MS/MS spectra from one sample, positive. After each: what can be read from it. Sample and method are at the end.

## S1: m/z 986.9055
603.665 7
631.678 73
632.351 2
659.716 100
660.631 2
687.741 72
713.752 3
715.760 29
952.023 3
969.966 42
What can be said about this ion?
Ion formula C63H120NO6+; adduct and structure open. This scan alone may not settle the call. Observed at 72.7 min.

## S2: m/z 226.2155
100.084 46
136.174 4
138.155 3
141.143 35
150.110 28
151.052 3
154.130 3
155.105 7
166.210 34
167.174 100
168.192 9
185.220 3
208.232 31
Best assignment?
Best ion formula, uncertain: C14H28NO+. This scan alone may not settle the call. Some main peaks are unassigned, so the spectrum may be mixed. Observed at 73.0 min.

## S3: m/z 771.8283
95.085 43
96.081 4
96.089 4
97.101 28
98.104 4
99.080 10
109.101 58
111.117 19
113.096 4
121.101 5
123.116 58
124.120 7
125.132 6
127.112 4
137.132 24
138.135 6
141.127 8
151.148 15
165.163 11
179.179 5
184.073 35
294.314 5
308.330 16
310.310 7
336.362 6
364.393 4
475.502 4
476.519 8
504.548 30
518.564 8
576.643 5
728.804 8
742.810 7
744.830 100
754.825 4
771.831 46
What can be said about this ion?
Fragments with one fitting formula: 165.163 C12H21+, 151.148 C11H19+, 137.132 C10H17+, 125.132 C9H17+, 123.116 C9H15+, 121.101 C9H13+, 111.117 C8H15+, 109.101 C8H13+, 97.101 C7H13+, 95.085 C7H11+. No confident formula. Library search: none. Observed at 73.0 min.

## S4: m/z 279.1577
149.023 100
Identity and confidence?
[M+H]+ of C16H22O4; a weak lead is Dibutyl phthalate, CCCCOC(=O)c1ccccc1C(=O)OCCCC or something close to it. Class: Benzene and substituted derivatives. Confidence 0.52. Observed at 73.0 min.
Ranked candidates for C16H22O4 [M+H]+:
  Dibutyl phthalate, CCCCOC(=O)c1ccccc1C(=O)OCCCC 0.52
  Diisobutyl phthalate, CC(C)COC(=O)c1ccccc1C(=O)OCC(C)C 0.07
  MEHP, CCCCC(CC)COC(=O)c1ccccc1C(=O)O 0.05
  not listed 0.36
Peak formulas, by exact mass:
  149.023: C8H5O3+ (loss of C8H18O)

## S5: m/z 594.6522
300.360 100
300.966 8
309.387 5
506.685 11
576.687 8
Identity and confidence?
Best ion formula, uncertain: C40H84NO+. Some main peaks are unassigned, so the spectrum may be mixed. Observed at 72.9 min.

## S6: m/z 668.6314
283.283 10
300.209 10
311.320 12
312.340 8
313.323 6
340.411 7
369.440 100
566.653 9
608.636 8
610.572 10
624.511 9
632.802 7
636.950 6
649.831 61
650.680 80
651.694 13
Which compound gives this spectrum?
Best ion formula, uncertain: C45H82NO2+. This scan alone may not settle the call. Observed at 73.0 min.

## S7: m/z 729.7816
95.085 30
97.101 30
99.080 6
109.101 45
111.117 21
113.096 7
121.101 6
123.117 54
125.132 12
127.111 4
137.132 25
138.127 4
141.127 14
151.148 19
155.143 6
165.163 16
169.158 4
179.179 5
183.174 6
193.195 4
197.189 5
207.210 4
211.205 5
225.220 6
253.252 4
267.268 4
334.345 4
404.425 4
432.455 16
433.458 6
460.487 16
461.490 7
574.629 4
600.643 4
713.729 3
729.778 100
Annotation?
Tentative formulas, best first: C51H101O+ (83% of fragment height). The first would be C51H100O as [M+H]+. If C51H101O+: main product ions: 267.268 C18H35O+, 253.252 C17H33O+, 225.220 C15H29O+, 211.205 C14H27O+, 207.210 C15H27+, 197.189 C13H25O+, 193.195 C14H25+, 183.174 C12H23O+, 179.179 C13H23+, 169.158 C11H21O+, 165.163 C12H21+, 155.143 C10H19O+, 151.148 C11H19+, 141.127 C9H17O+, 137.132 C10H17+, 127.111 C8H15O+, 125.132 C9H17+, 123.117 C9H15+, 121.101 C9H13+, 113.096 C7H13O+, 111.117 C8H15+, 109.101 C8H13+, 99.080 C6H11O+, 97.101 C7H13+, 95.085 C7H11+. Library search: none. Observed at 72.4 min.

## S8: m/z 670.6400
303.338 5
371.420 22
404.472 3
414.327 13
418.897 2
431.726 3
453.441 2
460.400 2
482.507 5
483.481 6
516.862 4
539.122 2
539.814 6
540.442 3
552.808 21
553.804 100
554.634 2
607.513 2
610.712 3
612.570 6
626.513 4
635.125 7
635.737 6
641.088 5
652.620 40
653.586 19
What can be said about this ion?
Reads as inorganic or metal-containing ion. Confidence 0.65. Observed at 72.6 min.

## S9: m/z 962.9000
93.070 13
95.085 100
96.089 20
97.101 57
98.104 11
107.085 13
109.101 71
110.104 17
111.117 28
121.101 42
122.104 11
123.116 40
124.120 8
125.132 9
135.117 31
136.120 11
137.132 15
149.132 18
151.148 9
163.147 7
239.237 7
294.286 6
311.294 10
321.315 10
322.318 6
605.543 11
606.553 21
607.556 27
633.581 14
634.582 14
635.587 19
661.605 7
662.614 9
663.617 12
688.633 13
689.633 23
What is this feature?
Ion formula C61H118NO6+; adduct and structure open. Class: Glycerolipids. The selected precursor is its M+2 isotope peak. Confidence 0.93. Observed at 72.9 min.

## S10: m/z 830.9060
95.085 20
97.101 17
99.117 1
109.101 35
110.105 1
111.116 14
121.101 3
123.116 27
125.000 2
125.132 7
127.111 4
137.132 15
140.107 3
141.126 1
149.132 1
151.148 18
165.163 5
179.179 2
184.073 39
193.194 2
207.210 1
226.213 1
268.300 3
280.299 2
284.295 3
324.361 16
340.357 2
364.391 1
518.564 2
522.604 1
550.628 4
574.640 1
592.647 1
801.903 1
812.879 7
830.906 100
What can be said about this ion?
Fragments with one fitting formula: 165.163 C12H21+, 151.148 C11H19+, 140.107 C8H14NO+, 137.132 C10H17+, 125.132 C9H17+, 123.116 C9H15+, 121.101 C9H13+, 111.116 C8H15+, 109.101 C8H13+, 97.101 C7H13+, 95.085 C7H11+. No confident formula. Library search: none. Observed at 73.0 min.

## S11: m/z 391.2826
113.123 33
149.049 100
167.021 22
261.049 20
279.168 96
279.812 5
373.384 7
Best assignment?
Best ion formula, uncertain: C24H39O4+. This scan alone may not settle the call. Some main peaks are unassigned, so the spectrum may be mixed. Observed at 72.5 min.

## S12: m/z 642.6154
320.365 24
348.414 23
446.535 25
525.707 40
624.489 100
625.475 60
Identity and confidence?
Best ion formula, uncertain: C43H80NO2+. This scan alone may not settle the call. Observed at 72.7 min.

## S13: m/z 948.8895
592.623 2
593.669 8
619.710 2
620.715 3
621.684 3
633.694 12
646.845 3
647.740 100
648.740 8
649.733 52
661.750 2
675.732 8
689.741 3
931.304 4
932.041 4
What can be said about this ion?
C60H118NO6+; most likely C60H114O6 as [M+NH4]+. No structure assigned. Class: Glycerolipids. This scan alone may not settle the call. Confidence 0.85. Observed at 72.5 min.
Peak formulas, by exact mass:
  647.740: C46H95+

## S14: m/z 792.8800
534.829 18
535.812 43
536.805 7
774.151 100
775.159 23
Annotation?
Best ion formula, uncertain: C54H112NO+. The selected precursor is its M+2 isotope peak. Observed at 72.4 min.

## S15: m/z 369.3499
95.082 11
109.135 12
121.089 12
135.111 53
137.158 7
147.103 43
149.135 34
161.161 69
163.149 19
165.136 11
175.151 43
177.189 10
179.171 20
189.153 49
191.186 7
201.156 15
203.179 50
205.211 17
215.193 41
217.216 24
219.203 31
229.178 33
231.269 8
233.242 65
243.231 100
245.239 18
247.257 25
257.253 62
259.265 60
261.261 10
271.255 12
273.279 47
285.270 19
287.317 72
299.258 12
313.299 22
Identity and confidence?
Ion formula C27H45+; adduct and structure open. This scan alone may not settle the call. Some main peaks are unassigned, so the spectrum may be mixed. Observed at 72.8 min.

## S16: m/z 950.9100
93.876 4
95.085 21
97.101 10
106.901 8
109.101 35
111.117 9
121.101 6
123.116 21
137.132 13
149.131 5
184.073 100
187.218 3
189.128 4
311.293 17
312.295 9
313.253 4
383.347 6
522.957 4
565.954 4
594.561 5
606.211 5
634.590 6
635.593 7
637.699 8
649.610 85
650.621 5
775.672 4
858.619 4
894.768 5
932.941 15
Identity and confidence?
Fragments with one fitting formula: 137.132 C10H17+, 123.116 C9H15+, 121.101 C9H13+, 111.117 C8H15+, 109.101 C8H13+, 97.101 C7H13+, 95.085 C7H11+. No confident formula. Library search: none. Observed at 72.5 min.

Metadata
Sample origin: Homo sapiens
Acquired on: LTQ Orbitrap Velos
Preparation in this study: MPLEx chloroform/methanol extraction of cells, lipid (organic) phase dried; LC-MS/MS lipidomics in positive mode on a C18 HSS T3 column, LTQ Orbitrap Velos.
Treatment: mock infection (control)
Method: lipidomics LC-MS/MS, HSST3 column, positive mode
Material: primary lung fibroblasts
Time: 0 h
Title: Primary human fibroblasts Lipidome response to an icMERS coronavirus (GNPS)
